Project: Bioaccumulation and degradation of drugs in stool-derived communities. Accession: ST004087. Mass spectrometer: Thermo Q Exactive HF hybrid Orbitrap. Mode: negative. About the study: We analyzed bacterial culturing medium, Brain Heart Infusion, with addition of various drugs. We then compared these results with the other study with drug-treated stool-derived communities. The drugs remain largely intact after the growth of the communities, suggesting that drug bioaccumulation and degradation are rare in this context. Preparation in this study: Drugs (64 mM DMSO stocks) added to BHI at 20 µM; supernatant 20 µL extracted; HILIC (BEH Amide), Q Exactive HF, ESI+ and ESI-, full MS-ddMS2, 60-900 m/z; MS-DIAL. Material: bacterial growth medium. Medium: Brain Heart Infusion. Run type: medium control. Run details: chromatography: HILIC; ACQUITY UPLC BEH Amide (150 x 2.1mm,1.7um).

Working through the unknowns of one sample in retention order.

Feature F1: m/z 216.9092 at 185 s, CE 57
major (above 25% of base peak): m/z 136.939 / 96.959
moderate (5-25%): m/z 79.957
Likely inorganic or metal-containing ion. This scan alone may not settle the call.

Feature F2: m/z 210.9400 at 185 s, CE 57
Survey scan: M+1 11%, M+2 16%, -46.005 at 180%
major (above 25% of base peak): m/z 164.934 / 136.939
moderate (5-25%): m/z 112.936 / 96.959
Likely inorganic or metal-containing ion.

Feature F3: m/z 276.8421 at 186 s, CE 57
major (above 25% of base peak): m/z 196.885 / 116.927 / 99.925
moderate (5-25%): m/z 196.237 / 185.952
Likely inorganic or metal-containing ion.

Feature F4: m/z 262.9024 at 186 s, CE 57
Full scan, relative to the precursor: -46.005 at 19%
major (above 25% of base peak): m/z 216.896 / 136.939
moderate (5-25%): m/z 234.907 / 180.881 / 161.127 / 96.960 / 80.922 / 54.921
Precursor loses CO to 234.907, CH2O2 to 216.896. Formula: undetermined. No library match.

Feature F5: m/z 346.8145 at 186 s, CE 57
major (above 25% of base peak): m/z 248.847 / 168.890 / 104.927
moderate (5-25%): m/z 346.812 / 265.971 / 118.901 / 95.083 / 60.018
Likely inorganic or metal-containing ion.

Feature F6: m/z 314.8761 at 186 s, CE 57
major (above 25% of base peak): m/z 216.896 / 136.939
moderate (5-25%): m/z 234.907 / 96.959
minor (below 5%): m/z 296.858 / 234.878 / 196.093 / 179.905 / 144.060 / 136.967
Likely inorganic or metal-containing ion. The spectrum may be mixed.

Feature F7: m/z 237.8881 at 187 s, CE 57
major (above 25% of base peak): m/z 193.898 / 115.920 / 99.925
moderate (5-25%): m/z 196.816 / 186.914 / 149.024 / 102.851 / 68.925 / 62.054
Likely inorganic or metal-containing ion.

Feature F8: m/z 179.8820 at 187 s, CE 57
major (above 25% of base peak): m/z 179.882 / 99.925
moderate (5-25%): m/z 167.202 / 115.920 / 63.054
Likely inorganic or metal-containing ion.

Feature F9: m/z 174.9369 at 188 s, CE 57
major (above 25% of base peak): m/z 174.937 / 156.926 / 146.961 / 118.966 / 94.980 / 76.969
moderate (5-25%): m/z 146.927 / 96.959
Likely inorganic or metal-containing ion.

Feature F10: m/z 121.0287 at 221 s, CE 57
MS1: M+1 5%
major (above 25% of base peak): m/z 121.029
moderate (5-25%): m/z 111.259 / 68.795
Best ion formula, uncertain: C7H5O2-. May be an in-source fragment.

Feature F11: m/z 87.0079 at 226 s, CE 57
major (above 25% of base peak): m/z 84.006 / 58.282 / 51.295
Best ion formula, uncertain: C3H3O3-. May be an in-source fragment. Much of the strong signal is not assigned to this ion.

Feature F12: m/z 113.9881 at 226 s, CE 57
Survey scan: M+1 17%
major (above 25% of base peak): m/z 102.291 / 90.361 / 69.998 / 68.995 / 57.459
The ion is C2F3O2-. What was isolated is the M+1 isotope of that ion.

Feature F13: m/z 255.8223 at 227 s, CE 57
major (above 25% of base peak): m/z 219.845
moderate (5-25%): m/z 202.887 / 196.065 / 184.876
Likely inorganic or metal-containing ion.

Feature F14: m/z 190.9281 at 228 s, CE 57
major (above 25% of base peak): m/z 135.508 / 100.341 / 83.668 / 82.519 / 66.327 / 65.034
Likely inorganic or metal-containing ion. This scan alone may not settle the call. The spectrum may be mixed.
